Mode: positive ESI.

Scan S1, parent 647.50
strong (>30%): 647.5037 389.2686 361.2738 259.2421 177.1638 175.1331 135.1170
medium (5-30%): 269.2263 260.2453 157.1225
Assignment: Small ions: 135.1170 C10H15+. Eluted at 57.1 min.

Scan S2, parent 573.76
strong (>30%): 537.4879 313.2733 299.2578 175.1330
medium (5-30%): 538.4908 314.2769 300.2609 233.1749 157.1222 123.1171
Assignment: Small ions: 123.1171 C9H15+. Eluted at 57.0 min.

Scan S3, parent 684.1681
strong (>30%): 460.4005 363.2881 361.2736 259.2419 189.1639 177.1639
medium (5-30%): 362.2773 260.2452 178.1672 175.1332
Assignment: Not annotated. Eluted at 57.2 min.

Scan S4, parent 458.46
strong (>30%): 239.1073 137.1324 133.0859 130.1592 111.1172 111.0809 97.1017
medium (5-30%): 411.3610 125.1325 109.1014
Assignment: Small ions: 130.1592 C8H20N+, 111.1172 C8H15+, 111.0809 C7H11O+, 109.1014 C8H13+, 97.1017 C7H13+. Eluted at 57.1 min.

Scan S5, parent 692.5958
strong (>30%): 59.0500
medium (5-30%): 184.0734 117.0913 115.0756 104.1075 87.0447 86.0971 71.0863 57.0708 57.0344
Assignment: Small ions: 117.0913 C6H13O2+, 115.0756 C6H11O2+, 104.1075 C5H14NO+, 87.0447 C4H7O2+, 86.0971 C5H12N+, 71.0863 C5H11+, 59.0500 C3H7O+. Eluted at 57.2 min.

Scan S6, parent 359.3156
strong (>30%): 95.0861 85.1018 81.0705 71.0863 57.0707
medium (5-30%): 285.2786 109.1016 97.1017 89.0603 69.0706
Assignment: Small ions: 109.1016 C8H13+, 97.1017 C7H13+, 95.0861 C7H11+, 89.0603 C4H9O2+, 85.1018 C6H13+, 81.0705 C6H9+, 71.0863 C5H11+, 69.0706 C5H9+. Eluted at 57.1 min.

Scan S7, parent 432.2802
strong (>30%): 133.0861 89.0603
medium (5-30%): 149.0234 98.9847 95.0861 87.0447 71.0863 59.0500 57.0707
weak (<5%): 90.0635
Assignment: Small ions: 95.0861 C7H11+, 89.0603 C4H9O2+, 87.0447 C4H7O2+, 71.0863 C5H11+, 59.0500 C3H7O+. Eluted at 57.1 min.

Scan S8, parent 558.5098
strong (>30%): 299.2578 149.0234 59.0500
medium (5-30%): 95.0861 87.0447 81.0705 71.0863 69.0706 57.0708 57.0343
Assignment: Small ions: 95.0861 C7H11+, 87.0447 C4H7O2+, 81.0705 C6H9+, 71.0863 C5H11+, 69.0706 C5H9+, 59.0500 C3H7O+. Eluted at 57.1 min.

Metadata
Source: Theonella swinhoei
Instrument: Q Exactive
This injection: strain: yellow chemotype; material: whole sponge
Data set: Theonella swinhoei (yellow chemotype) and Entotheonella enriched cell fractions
